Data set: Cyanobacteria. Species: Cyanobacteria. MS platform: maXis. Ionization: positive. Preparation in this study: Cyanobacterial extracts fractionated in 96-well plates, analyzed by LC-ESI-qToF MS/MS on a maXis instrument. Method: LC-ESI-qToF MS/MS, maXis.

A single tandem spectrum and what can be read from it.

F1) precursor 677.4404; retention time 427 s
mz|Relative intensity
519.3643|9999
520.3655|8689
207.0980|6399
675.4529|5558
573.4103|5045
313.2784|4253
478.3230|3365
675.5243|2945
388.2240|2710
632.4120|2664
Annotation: Ion formula probably C40H62NaO7+. This ion alone may not settle the call.
